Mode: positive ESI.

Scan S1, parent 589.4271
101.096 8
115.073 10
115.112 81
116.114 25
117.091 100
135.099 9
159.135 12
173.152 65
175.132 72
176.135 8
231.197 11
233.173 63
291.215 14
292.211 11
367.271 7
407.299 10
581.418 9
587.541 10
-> Formula: undetermined. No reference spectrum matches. Eluted at 8.9 min.

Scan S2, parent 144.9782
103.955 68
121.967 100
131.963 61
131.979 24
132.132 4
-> Likely inorganic or metal-containing ion. Eluted at 8.9 min.

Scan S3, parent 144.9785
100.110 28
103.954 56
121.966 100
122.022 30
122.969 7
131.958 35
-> Likely inorganic or metal-containing ion. This scan alone may not settle the call. Eluted at 9.0 min.

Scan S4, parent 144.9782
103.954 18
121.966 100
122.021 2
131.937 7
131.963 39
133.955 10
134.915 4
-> Likely inorganic or metal-containing ion. Eluted at 9.0 min.

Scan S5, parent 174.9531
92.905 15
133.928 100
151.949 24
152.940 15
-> Likely inorganic or metal-containing ion. This scan alone may not settle the call. Eluted at 9.4 min.

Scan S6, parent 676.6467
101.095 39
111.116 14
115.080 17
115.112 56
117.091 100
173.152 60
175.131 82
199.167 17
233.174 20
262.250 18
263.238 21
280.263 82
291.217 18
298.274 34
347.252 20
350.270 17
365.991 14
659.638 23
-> By mass alone: 111.116 C8H15+. Formula: undetermined. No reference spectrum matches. Eluted at 9.5 min.

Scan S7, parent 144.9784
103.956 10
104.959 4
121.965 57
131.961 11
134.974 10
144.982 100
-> Likely inorganic or metal-containing ion. Eluted at 9.5 min.

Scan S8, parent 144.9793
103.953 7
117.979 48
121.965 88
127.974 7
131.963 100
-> Likely inorganic or metal-containing ion. This scan alone may not settle the call. Eluted at 9.6 min.

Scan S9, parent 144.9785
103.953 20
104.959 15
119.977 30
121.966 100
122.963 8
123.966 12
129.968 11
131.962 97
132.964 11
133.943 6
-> Likely inorganic or metal-containing ion. Eluted at 9.6 min.

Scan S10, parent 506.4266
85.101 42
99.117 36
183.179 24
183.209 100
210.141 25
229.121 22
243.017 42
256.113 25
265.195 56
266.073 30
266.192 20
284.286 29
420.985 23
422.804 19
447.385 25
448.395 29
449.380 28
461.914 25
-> By mass alone: 99.117 C7H15+, 85.101 C6H13+. Formula: undetermined. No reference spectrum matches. Eluted at 9.6 min.

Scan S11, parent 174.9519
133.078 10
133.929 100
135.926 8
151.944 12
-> Likely inorganic or metal-containing ion. This scan alone may not settle the call. Eluted at 9.6 min.

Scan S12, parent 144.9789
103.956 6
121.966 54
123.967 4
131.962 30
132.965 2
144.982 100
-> Likely inorganic or metal-containing ion. Eluted at 9.9 min.

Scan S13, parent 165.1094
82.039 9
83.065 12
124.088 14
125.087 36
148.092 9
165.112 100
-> Ion formula probably C6H14N4Na+. This scan alone may not settle the call. Eluted at 9.9 min.

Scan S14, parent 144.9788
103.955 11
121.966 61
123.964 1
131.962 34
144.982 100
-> Likely inorganic or metal-containing ion. Eluted at 9.9 min.

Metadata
Species: Homo sapiens
Instrument: maXis
Study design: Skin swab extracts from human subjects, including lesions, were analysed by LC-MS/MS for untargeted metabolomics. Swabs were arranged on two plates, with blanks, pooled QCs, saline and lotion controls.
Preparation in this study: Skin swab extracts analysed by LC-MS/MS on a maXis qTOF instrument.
Run details: material: skin swab extract
Study: skin swabs
